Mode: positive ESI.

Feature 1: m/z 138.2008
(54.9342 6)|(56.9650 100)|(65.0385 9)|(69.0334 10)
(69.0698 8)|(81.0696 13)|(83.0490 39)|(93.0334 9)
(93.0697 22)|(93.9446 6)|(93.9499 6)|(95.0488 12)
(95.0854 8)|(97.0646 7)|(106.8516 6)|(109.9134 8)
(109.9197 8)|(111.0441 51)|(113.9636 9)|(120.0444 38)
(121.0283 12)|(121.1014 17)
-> Formula: undetermined. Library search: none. It comes off at 7.7 min.

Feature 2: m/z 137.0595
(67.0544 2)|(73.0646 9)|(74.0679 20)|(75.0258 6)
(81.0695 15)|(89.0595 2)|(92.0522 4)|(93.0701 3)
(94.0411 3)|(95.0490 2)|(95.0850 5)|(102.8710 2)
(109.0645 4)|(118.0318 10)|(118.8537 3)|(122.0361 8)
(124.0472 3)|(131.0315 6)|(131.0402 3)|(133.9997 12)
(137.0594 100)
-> Composition C8H9O2+; not identified further. It comes off at 8.2 min.

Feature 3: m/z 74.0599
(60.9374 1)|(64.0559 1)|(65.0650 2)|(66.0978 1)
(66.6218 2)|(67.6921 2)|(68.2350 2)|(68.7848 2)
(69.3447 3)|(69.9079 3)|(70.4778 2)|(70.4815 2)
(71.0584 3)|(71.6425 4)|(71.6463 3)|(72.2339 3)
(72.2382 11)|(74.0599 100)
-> Best ion formula, uncertain: C3H8NO+. It comes off at 7.7 min.

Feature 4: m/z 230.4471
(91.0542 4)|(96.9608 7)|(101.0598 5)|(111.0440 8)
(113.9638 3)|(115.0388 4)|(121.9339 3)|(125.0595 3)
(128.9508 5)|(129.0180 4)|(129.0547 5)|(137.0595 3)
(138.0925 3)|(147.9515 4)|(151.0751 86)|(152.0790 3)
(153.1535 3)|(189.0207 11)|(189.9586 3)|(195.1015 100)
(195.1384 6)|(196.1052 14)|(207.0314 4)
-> Formula: undetermined. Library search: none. It comes off at 7.2 min.

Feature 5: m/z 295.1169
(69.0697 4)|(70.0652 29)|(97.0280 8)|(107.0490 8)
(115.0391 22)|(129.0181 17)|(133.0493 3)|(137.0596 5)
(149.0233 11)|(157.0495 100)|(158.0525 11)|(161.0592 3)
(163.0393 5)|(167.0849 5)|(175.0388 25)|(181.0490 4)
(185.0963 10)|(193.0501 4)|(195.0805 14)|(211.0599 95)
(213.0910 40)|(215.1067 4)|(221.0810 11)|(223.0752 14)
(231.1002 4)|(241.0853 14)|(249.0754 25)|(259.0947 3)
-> Precursor loses C2H6O to 249.0754, 3 H2O to 241.0853. Low-mass fragments fit 115.0391 C5H7O3+, 70.0652 C4H8N+. Commonly read as 70.0652 (proline immonium), though other structures fit. Formula: undetermined. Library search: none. It comes off at 8.2 min.

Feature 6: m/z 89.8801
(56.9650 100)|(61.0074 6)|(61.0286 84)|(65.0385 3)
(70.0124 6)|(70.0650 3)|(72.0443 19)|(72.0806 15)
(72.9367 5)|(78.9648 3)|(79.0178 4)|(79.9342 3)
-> Formula: undetermined. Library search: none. It comes off at 7.8 min.

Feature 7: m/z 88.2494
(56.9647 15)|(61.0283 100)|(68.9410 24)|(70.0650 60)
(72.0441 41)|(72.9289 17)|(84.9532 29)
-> Formula: undetermined. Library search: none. It comes off at 8.1 min.

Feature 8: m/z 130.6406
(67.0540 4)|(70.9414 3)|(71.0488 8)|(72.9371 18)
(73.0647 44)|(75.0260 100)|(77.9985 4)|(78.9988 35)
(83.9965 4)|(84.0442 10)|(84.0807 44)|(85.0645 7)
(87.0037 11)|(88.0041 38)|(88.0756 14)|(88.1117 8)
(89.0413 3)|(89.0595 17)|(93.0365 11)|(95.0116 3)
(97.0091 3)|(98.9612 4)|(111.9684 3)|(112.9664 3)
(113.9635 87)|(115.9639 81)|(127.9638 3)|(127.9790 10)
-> Formula: undetermined. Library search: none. It comes off at 7.5 min.

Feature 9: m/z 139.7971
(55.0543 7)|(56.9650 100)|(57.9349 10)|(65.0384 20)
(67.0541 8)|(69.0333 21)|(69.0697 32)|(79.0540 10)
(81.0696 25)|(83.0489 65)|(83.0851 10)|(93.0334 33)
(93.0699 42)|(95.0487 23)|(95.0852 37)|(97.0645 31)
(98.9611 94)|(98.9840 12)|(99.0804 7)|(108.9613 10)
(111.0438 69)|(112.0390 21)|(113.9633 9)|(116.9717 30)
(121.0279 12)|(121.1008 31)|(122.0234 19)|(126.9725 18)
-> Formula: undetermined. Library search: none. It comes off at 7.8 min.

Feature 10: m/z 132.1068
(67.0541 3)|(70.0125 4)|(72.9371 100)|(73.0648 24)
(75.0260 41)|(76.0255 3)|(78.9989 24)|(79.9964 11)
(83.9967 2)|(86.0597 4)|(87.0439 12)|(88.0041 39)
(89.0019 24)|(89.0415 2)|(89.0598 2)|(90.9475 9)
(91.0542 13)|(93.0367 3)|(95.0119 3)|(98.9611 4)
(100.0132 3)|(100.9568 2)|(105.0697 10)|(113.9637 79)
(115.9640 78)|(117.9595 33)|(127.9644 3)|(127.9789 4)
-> Formula: undetermined. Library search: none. It comes off at 7.5 min.

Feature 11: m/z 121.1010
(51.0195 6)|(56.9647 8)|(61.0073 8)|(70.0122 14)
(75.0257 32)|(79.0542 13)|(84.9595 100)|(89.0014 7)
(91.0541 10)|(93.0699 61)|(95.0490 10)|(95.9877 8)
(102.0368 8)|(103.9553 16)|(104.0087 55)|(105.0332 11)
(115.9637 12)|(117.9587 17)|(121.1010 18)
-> Best ion formula, uncertain: C9H13+. Some main peaks are unassigned, so the spectrum may be mixed. It comes off at 7.6 min.

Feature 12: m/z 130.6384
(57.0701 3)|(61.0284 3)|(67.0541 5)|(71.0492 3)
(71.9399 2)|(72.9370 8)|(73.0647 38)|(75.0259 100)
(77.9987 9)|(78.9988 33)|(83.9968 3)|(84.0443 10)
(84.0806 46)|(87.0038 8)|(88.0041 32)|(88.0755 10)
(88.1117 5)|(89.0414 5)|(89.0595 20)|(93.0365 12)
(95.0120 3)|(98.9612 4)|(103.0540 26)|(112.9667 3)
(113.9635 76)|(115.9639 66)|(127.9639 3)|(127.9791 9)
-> Formula: undetermined. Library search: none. It comes off at 7.8 min.

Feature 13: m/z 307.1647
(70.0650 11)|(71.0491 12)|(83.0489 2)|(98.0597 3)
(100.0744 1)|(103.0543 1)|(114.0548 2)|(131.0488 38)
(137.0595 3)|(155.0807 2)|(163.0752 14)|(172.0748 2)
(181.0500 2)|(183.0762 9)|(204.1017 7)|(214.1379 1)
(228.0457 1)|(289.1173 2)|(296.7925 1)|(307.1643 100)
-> Ion C16H23N2O4+, likely [M+H]+ of C16H22N2O4; structure open. (p = 0.81). It comes off at 8.2 min.
Annotated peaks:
70.0650 C4H8N+
71.0491 C4H7O+
83.0489 C5H7O+
98.0597 C5H8NO+
114.0548 C5H8NO2+
131.0488 C9H7O+
137.0595 C8H9O2+
155.0807 C7H11N2O2+
163.0752 C10H11O2+
172.0748 C11H10NO+
181.0500 C9H9O4+
183.0762 C8H11N2O3+
204.1017 C12H14NO2+
307.1643 precursor

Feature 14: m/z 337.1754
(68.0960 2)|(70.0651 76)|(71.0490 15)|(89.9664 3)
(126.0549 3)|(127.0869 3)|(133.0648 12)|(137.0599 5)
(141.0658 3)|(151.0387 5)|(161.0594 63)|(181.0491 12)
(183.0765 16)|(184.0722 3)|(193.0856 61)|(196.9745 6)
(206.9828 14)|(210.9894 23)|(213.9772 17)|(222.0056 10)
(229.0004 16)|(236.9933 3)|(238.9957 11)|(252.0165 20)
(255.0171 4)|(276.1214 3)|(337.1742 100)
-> Best ion formula, uncertain: C17H25N2O5+. (p = 0.57). It comes off at 8.0 min.
Annotated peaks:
70.0651 C4H8N+
71.0490 C4H7O+
127.0869 C6H11N2O+
133.0648 C9H9O+
137.0599 C8H9O2+
141.0658 C6H9N2O2+
151.0387 C8H7O3+
161.0594 C10H9O2+
181.0491 C9H9O4+
183.0765 C8H11N2O3+
193.0856 C11H13O3+
337.1742 precursor

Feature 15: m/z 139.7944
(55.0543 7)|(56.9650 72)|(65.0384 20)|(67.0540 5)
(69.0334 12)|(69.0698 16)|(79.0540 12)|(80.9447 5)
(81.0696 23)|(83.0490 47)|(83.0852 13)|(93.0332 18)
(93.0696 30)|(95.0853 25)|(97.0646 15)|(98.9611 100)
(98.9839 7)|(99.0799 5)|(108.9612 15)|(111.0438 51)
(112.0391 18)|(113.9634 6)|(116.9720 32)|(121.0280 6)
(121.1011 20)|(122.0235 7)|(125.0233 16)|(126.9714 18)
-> Formula: undetermined. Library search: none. It comes off at 7.5 min.

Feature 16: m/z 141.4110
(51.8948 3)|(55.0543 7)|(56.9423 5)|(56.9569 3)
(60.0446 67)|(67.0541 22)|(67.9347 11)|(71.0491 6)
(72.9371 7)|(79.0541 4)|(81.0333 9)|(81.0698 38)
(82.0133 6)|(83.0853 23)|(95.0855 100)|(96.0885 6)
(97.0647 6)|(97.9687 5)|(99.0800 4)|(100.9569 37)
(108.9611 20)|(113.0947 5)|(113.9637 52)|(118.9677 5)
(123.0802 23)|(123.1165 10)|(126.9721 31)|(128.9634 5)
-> Formula: undetermined. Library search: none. It comes off at 7.9 min.

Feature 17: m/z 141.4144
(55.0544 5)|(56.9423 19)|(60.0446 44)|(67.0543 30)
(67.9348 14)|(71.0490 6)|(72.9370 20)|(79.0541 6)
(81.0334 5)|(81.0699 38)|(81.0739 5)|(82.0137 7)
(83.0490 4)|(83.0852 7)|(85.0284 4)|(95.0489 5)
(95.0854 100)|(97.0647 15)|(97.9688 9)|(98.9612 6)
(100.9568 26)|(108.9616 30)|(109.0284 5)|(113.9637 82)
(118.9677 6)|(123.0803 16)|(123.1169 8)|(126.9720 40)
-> Formula: undetermined. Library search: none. It comes off at 7.8 min.

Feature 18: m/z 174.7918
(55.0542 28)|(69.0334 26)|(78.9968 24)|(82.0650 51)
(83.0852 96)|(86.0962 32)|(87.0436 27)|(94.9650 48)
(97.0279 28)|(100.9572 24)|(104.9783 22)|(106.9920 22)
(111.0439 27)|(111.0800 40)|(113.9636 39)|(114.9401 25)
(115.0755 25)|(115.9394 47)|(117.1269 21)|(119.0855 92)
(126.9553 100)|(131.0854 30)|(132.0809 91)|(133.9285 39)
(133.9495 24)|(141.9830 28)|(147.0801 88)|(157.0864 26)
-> Formula: undetermined. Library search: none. It comes off at 7.5 min.

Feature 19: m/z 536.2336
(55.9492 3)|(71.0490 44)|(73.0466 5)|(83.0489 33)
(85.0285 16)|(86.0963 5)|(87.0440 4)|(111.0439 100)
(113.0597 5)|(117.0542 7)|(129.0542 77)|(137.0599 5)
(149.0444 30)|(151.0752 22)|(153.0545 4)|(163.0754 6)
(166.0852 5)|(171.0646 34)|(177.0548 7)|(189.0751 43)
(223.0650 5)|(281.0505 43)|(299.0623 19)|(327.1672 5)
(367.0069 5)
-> Low-mass fragments fit 117.0542 C5H9O3+, 85.0285 C4H5O2+. Formula: undetermined. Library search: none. It comes off at 7.6 min.

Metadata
Organisms in the study include: Aspergillaceae sp., Meruliaceae sp.
Instrument: Q Exactive Plus
Run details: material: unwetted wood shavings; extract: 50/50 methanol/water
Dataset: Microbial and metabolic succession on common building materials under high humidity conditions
